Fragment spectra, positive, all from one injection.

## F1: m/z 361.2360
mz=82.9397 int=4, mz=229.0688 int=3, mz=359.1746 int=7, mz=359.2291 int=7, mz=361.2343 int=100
Ion formula probably C20H34NaO4+. A better scan would help confirm this. Eluted at 12.1 min.

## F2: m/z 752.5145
mz=89.0554 int=8, mz=91.0764 int=1 C4H11O2+, mz=121.0635 int=4, mz=131.0657 int=2, mz=132.0721 int=1, mz=133.0844 int=7
mz=134.0893 int=2, mz=147.0788 int=3 C10H11O+, mz=151.0917 int=2, mz=163.1088 int=3, mz=175.0936 int=5, mz=177.1123 int=2 C8H17O4+
mz=183.0950 int=1, mz=209.1164 int=3 C12H17O3+, mz=221.1389 int=1 C10H21O5+, mz=223.1530 int=1 C10H23O5+, mz=233.1912 int=13, mz=234.1960 int=4
mz=247.2214 int=1, mz=259.2029 int=1 C18H27O+, mz=271.1517 int=1 C14H23O5+, mz=277.2152 int=14 C18H29O2+, mz=278.2249 int=3, mz=303.2271 int=2
mz=309.1926 int=2, mz=317.8825 int=1, mz=403.2271 int=1 C27H31O3+, mz=419.2397 int=1, mz=435.2249 int=2 C20H35O10+, mz=507.2702 int=1
mz=508.2495 int=1, mz=581.3471 int=1 C28H53O12+, mz=735.4904 int=11 C38H71O13+, mz=736.4738 int=3, mz=737.5223 int=1, mz=752.5153 int=100 C38H74NO13+ (precursor)
Ion formula probably C38H74NO13+. Eluted at 12.0 min.
Candidates for C38H70O13 [M+NH4]+, with the chance of each: CCCCCCCCc1ccc(OCCOCCOCCOCCOCCOCCOCCOCCOCCOCCOCCOCCO)cc1: 7%; CC(C)(C)CC(C)(C)c1ccc(OCCOCCOCCOCCOCCOCCOCCOCCOCCOCCOCCOCCO)cc1: 6%; not listed: 87%

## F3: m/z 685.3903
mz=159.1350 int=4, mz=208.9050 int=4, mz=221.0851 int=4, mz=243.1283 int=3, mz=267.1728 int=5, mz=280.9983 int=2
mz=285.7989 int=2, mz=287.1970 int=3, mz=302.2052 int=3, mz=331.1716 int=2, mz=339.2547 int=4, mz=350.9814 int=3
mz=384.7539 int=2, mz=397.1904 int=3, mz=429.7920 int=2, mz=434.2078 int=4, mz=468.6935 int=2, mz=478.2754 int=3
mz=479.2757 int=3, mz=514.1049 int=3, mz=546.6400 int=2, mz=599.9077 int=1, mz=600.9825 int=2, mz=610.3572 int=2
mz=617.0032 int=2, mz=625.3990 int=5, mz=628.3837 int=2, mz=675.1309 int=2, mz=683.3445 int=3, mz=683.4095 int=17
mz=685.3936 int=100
The ion is C34H62KO11+. This ion alone may not settle the call. Eluted at 12.5 min.

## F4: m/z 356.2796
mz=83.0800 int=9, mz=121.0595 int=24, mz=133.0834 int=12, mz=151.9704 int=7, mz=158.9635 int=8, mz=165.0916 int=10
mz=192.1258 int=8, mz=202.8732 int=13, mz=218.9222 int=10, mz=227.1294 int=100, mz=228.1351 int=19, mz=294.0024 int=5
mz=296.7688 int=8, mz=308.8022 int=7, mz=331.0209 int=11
Ion formula probably C20H38NO4+. A better scan would help confirm this. Eluted at 12.0 min.

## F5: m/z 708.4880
mz=87.0397 int=4, mz=89.0552 int=13, mz=121.0631 int=8, mz=131.0693 int=3 C6H11O3+, mz=133.0832 int=15, mz=134.0858 int=1
mz=135.0818 int=3, mz=147.0765 int=4, mz=149.0925 int=4, mz=159.1143 int=2, mz=161.1162 int=1 C8H17O3+, mz=165.0888 int=5 C10H13O2+
mz=167.1050 int=1 C10H15O2+, mz=177.1130 int=4 C8H17O4+, mz=199.0920 int=2, mz=209.1187 int=2, mz=210.1188 int=1, mz=233.1896 int=18
mz=234.1881 int=2, mz=259.2079 int=1, mz=265.1694 int=2, mz=275.1956 int=2, mz=277.2164 int=17 C18H29O2+, mz=278.2193 int=3
mz=287.1492 int=2 C14H23O6+, mz=303.1418 int=2 C14H23O7+, mz=309.1924 int=1, mz=375.1968 int=1, mz=463.2427 int=2, mz=579.3301 int=1 C28H51O12+
mz=647.4364 int=1 C34H63O11+, mz=669.4219 int=1, mz=691.4620 int=13 C36H67O12+, mz=692.4704 int=4, mz=693.4691 int=2, mz=708.4892 int=100 C36H70NO12+ (precursor)
[M+NH4]+ of C36H66O12; best candidate, uncertain: Octoxynol-11, CC(C)(C)CC(C)(C)c1ccc(OCCOCCOCCOCCOCCOCCOCCOCCOCCOCCOCCO)cc1. Eluted at 12.5 min.
Candidates for C36H66O12 [M+NH4]+, with the chance of each: Octoxynol-11, CC(C)(C)CC(C)(C)c1ccc(OCCOCCOCCOCCOCCOCCOCCOCCOCCOCCOCCO)cc1: 50%; CCCCCCCCc1ccc(OCCOCCOCCOCCOCCOCCOCCOCCOCCOCCOCCO)cc1: 11%; not listed: 39%

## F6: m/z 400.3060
mz=89.0559 int=2, mz=93.0655 int=3, mz=107.0421 int=2, mz=121.0619 int=9, mz=133.0842 int=7, mz=165.0889 int=7 C10H13O2+
mz=177.1098 int=7, mz=188.1019 int=3, mz=209.1202 int=5, mz=210.1299 int=3, mz=233.1913 int=2, mz=271.1543 int=100 C14H23O5+
mz=272.1575 int=9, mz=277.0814 int=3, mz=277.2163 int=5, mz=383.2804 int=91 C22H39O5+, mz=384.2831 int=18, mz=384.3203 int=3
mz=393.2477 int=2, mz=398.4064 int=3, mz=400.3099 int=18
[M+NH4]+ of C22H38O5; best candidate, uncertain: Triton X-45(n=4), CC(C)(C)CC(C)(C)c1ccc(OCCOCCOCCOCCO)cc1. Class: Benzene and substituted derivatives. Eluted at 12.2 min.
Candidates for C22H38O5 [M+NH4]+, with the chance of each: Triton X-45(n=4), CC(C)(C)CC(C)(C)c1ccc(OCCOCCOCCOCCO)cc1: 67%; CCCCCC(C)(C)c1ccc(OCCOCCOCCOCCO)cc1: 3%; not listed: 30%

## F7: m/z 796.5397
mz=87.0410 int=5, mz=89.0539 int=9, mz=133.0849 int=21, mz=135.0714 int=3, mz=147.0797 int=12 C10H11O+, mz=149.0988 int=3
mz=161.1191 int=4, mz=177.0788 int=3, mz=177.1102 int=11 C8H17O4+, mz=191.1237 int=3, mz=202.0829 int=3, mz=233.0989 int=3 C10H17O6+
mz=233.1889 int=15, mz=259.2076 int=4, mz=260.2083 int=3, mz=261.0884 int=3 C18H13O2+, mz=262.1934 int=3, mz=277.2125 int=14 C18H29O2+
mz=278.2154 int=7, mz=303.2353 int=3, mz=331.1608 int=2, mz=333.2371 int=2, mz=375.2026 int=3, mz=464.2715 int=3
mz=464.7506 int=3, mz=519.2984 int=2 C22H47O13+, mz=642.8370 int=3, mz=670.4434 int=2, mz=689.3868 int=2, mz=748.5869 int=3
mz=779.5141 int=10 C40H75O14+, mz=780.4755 int=5, mz=780.5170 int=4, mz=790.7334 int=3, mz=794.5944 int=4, mz=796.5386 int=100 C40H78NO14+ (precursor)
The ion is C40H78NO14+. A better scan would help confirm this. Eluted at 12.1 min.

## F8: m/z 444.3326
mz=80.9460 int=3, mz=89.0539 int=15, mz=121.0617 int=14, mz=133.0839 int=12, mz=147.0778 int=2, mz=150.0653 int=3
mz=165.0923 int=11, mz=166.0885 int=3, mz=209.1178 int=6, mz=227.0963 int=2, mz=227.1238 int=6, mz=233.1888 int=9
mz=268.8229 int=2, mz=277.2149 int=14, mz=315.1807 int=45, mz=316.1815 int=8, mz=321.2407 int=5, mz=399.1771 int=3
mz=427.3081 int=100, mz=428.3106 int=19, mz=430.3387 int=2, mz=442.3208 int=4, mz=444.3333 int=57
The ion is C24H46NO6+. A better scan would help confirm this. Eluted at 12.1 min.

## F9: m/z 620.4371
mz=89.0564 int=13, mz=117.0700 int=1, mz=121.0619 int=4, mz=122.0641 int=1, mz=131.0721 int=1, mz=133.0838 int=10
mz=134.0921 int=1, mz=135.0825 int=1, mz=135.1135 int=1, mz=147.0760 int=2, mz=148.0823 int=1, mz=149.0927 int=1
mz=163.1088 int=1, mz=165.0893 int=4 C10H13O2+, mz=175.0882 int=1, mz=177.1099 int=4 C8H17O4+, mz=178.1150 int=1, mz=209.1157 int=2 C12H17O3+
mz=221.1375 int=1, mz=233.1895 int=12, mz=234.1896 int=1, mz=253.1469 int=1, mz=259.2025 int=1 C18H27O+, mz=260.2036 int=1
mz=275.2365 int=1, mz=277.2154 int=13 C18H29O2+, mz=278.2204 int=4, mz=297.1654 int=1, mz=309.1949 int=1, mz=321.2426 int=1 C20H33O3+
mz=409.2925 int=1, mz=491.2923 int=2, mz=603.4110 int=20 C32H59O10+, mz=604.4146 int=4, mz=605.4181 int=1, mz=620.4366 int=100 C32H62NO10+ (precursor)
[M+NH4]+ of C32H58O10; best candidate, uncertain: Igepal CA, CC(C)(C)CC(C)(C)c1ccc(OCCOCCOCCOCCOCCOCCOCCOCCOCCO)cc1. Class: Benzene and substituted derivatives. Eluted at 12.1 min.
Candidates for C32H58O10 [M+NH4]+, with the chance of each: Igepal CA, CC(C)(C)CC(C)(C)c1ccc(OCCOCCOCCOCCOCCOCCOCCOCCOCCO)cc1: 58%; CCCCCCCCc1ccc(OCCOCCOCCOCCOCCOCCOCCOCCOCCO)cc1: 13%; not listed: 29%

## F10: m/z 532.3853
mz=87.0394 int=2, mz=89.0559 int=9, mz=119.0803 int=1, mz=121.0617 int=7, mz=133.0842 int=11, mz=134.0871 int=2
mz=136.0845 int=1, mz=147.0809 int=2 C10H11O+, mz=165.0898 int=7 C10H13O2+, mz=167.1081 int=1, mz=177.1109 int=3, mz=178.1195 int=2
mz=191.1033 int=1, mz=209.1178 int=1, mz=221.1402 int=2, mz=233.1897 int=9, mz=234.1929 int=2, mz=259.2063 int=1
mz=277.2145 int=14 C18H29O2+ (piece *CCOCCOc1ccc(C(C)(C)CC(C)(C)C)cc1), mz=278.2198 int=2, mz=283.1819 int=1, mz=315.1768 int=1, mz=321.2411 int=3, mz=403.2339 int=7 C20H35O8+ (piece *c1ccc(OCCOCCOCCOCCOCCOCCOCCO)cc1)
mz=404.2379 int=2, mz=515.3569 int=37 C28H51O8+, mz=516.3631 int=10, mz=517.3570 int=3, mz=525.8074 int=1, mz=532.3845 int=100 C28H54NO8+ (precursor)
Likely CC(C)(C)CC(C)(C)c1ccc(OCCOCCOCCOCCOCCOCCOCCO)cc1 (C28H50O8, [M+NH4]+). Class: Benzene and substituted derivatives. Eluted at 11.9 min.
Candidates for C28H50O8 [M+NH4]+, with the chance of each: CC(C)(C)CC(C)(C)c1ccc(OCCOCCOCCOCCOCCOCCOCCO)cc1: 76%; CCCCCC(C)(C)c1ccc(OCCOCCOCCOCCOCCOCCOCCO)cc1: 4%; not listed: 20%

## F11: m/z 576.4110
mz=87.0403 int=2, mz=89.0564 int=6, mz=121.0633 int=2, mz=133.0833 int=7, mz=134.0898 int=1, mz=147.0783 int=2 C10H11O+
mz=149.0950 int=1, mz=165.0888 int=4 C10H13O2+, mz=167.1061 int=1, mz=175.0959 int=1, mz=177.1107 int=3 C8H17O4+ (piece *CCOCCOCCOCCO), mz=191.1037 int=1
mz=209.1186 int=1, mz=221.1370 int=2 C10H21O5+ (piece *CCOCCOCCOCCOCCO), mz=233.1903 int=6, mz=234.1946 int=1, mz=253.1381 int=1, mz=259.2108 int=1
mz=277.2166 int=8 C18H29O2+ (piece *CCOCCOc1ccc(C(C)(C)CC(C)(C)C)cc1), mz=278.2201 int=2, mz=303.2285 int=1, mz=309.1888 int=1, mz=321.2448 int=1, mz=447.2600 int=3 C22H39O9+ (piece *c1ccc(OCCOCCOCCOCCOCCOCCOCCOCCO)cc1)
mz=448.2611 int=1, mz=515.3672 int=1, mz=559.3845 int=25 C30H55O9+, mz=560.3884 int=7, mz=561.3886 int=1, mz=576.4120 int=100 C30H58NO9+ (precursor)
Likely Anapoe-X-114, CC(C)(C)CC(C)(C)c1ccc(OCCOCCOCCOCCOCCOCCOCCOCCO)cc1 (C30H54O9, [M+NH4]+). Class: Benzene and substituted derivatives. Eluted at 11.9 min.
Candidates for C30H54O9 [M+NH4]+, with the chance of each: Anapoe-X-114, CC(C)(C)CC(C)(C)c1ccc(OCCOCCOCCOCCOCCOCCOCCOCCO)cc1: 75%; CCCCCCCCc1ccc(OCCOCCOCCOCCOCCOCCOCCOCCO)cc1: 4%; not listed: 21%

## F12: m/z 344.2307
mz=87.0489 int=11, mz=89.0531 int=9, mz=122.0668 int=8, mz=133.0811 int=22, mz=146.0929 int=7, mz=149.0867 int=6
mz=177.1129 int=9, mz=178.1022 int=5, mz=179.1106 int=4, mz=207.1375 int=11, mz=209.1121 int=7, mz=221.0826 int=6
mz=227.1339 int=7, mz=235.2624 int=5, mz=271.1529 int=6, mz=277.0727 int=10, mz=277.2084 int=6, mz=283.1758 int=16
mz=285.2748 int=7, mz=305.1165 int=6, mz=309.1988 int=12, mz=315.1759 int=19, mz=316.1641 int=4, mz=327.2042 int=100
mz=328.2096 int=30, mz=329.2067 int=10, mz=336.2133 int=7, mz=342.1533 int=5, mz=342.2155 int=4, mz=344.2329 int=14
The ion is C14H34NO8+. A better scan would help confirm this. Eluted at 12.4 min.

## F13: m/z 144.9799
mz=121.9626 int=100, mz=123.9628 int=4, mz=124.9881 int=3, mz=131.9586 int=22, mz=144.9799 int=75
Reads as inorganic or metal-containing ion. A better scan would help confirm this. Eluted at 12.3 min.

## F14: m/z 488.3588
mz=87.0405 int=2, mz=89.0557 int=18, mz=121.0615 int=15, mz=133.0823 int=9, mz=134.0891 int=2, mz=147.0767 int=3
mz=155.0637 int=2, mz=165.0892 int=12 C10H13O2+, mz=167.1028 int=2, mz=177.1128 int=6, mz=209.1150 int=6 C12H17O3+, mz=233.1910 int=12
mz=234.1894 int=2, mz=271.1528 int=3, mz=277.2154 int=18, mz=278.2153 int=3, mz=321.2385 int=5, mz=359.2069 int=23 C18H31O7+ (piece *c1ccc(OCCOCCOCCOCCOCCOCCO)cc1)
mz=360.2081 int=3, mz=471.3311 int=94 C26H47O7+, mz=472.3307 int=17, mz=486.8060 int=2, mz=488.3567 int=100 C26H50NO7+ (precursor)
Likely CC(C)(C)CC(C)(C)c1ccc(OCCOCCOCCOCCOCCOCCO)cc1 (C26H46O7, [M+NH4]+). Class: Benzene and substituted derivatives. A better scan would help confirm this. Eluted at 12.0 min.
Candidates for C26H46O7 [M+NH4]+, with the chance of each: CC(C)(C)CC(C)(C)c1ccc(OCCOCCOCCOCCOCCOCCO)cc1: 73%; not listed: 27%

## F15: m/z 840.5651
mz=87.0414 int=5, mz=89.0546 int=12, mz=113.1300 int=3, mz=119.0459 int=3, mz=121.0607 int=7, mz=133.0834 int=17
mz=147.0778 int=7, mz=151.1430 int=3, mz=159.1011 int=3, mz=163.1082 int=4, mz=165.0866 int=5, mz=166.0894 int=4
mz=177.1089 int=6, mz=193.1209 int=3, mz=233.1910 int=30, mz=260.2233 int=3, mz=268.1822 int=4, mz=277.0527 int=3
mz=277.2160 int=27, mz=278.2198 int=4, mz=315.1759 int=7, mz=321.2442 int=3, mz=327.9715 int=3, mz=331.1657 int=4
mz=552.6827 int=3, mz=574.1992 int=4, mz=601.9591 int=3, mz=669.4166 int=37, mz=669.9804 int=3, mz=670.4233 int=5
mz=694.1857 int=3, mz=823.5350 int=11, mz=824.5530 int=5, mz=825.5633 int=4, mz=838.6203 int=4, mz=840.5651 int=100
The ion is C42H82NO15+. A better scan would help confirm this. Eluted at 12.3 min.

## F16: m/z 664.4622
mz=87.0406 int=2, mz=89.0554 int=14, mz=117.0876 int=1, mz=119.0454 int=1, mz=119.0864 int=1 C9H11+, mz=121.0613 int=5
mz=122.0676 int=1, mz=131.0659 int=1, mz=133.0833 int=13, mz=134.0889 int=2, mz=135.0765 int=1, mz=147.0778 int=4
mz=149.0919 int=3, mz=159.1169 int=1 C12H15+, mz=163.0705 int=1, mz=163.1080 int=1, mz=165.0898 int=7 C10H13O2+, mz=177.1102 int=5 C8H17O4+
mz=178.1154 int=1, mz=191.1045 int=2 C12H15O2+, mz=209.1166 int=1 C12H17O3+, mz=221.1385 int=2 C10H21O5+, mz=233.1894 int=16, mz=234.1923 int=1
mz=259.2089 int=1, mz=275.2418 int=1, mz=277.2173 int=13 C18H29O2+, mz=278.2192 int=3, mz=309.1882 int=1 C14H29O7+, mz=321.2445 int=1
mz=535.3078 int=2 C26H47O11+, mz=597.3206 int=2, mz=647.4339 int=12 C34H63O11+, mz=648.4460 int=5, mz=649.4402 int=1, mz=664.4626 int=100 C34H66NO11+ (precursor)
[M+NH4]+ of C34H62O11; a weak lead is Oxtoxynol-10, CC(C)(C)CC(C)(C)c1ccc(OCCOCCOCCOCCOCCOCCOCCOCCOCCOCCO)cc1 or something close to it. Eluted at 12.5 min.
Candidates for C34H62O11 [M+NH4]+, with the chance of each: Oxtoxynol-10, CC(C)(C)CC(C)(C)c1ccc(OCCOCCOCCOCCOCCOCCOCCOCCOCCOCCO)cc1: 36%; CCCCCCCCc1ccc(OCCOCCOCCOCCOCCOCCOCCOCCOCCOCCO)cc1: 10%; not listed: 54%

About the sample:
Source: Citrus sinensis
Acquired on: maXis 4G
Material: leaf
Extract: ethanol (100%)
Dataset: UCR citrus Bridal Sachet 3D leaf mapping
